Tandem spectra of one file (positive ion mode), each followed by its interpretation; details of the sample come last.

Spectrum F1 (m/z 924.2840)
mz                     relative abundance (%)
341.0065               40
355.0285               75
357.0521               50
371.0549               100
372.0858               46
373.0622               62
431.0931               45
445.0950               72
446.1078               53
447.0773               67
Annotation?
Likely siloxane background ion. A better scan would help confirm this. Eluted at 61.9 min.

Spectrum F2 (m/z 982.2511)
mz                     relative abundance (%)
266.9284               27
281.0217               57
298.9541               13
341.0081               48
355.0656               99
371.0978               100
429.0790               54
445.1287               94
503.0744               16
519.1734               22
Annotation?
Likely siloxane background ion. A better scan would help confirm this. Eluted at 61.9 min.

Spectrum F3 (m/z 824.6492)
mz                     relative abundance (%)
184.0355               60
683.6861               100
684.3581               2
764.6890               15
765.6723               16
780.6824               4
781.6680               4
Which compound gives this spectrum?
Best ion formula, uncertain: C48H91NO7P+. A better scan would help confirm this. Eluted at 61.9 min.

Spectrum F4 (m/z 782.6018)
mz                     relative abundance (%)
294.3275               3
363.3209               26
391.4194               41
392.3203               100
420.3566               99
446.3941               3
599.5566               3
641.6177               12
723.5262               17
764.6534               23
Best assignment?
Composition C45H85NO7P+; not identified further. A better scan would help confirm this. Eluted at 62.1 min.

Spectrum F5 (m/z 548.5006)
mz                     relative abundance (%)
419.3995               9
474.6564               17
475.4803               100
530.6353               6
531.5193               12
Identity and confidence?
Composition C35H66NO3+; not identified further. A better scan would help confirm this. Much of the strong signal is not assigned to this ion. Eluted at 62.2 min.

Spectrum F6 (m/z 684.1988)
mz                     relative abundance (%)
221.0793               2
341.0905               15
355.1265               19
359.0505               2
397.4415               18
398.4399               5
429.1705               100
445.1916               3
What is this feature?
Likely siloxane background ion. A better scan would help confirm this. Eluted at 62.3 min.

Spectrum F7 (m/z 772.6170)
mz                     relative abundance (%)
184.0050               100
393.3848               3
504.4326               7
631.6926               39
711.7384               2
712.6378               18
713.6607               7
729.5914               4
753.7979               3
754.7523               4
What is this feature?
Best ion formula, uncertain: C44H87NO7P+. A better scan would help confirm this. Much of the strong signal is not assigned to this ion. Eluted at 62.6 min.

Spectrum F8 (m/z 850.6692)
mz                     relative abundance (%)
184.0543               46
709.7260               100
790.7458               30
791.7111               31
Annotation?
Best ion formula, uncertain: C48H93NNaO9+. This ion alone may not settle the call. Eluted at 62.6 min.

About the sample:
Organism or sample type: Homo sapiens
MS platform: LTQ Orbitrap Velos
Method: lipidomics, positive mode
Treatment: mock infection
Material: Calu-3 2B4 cells
Time: 24 hours
Dataset: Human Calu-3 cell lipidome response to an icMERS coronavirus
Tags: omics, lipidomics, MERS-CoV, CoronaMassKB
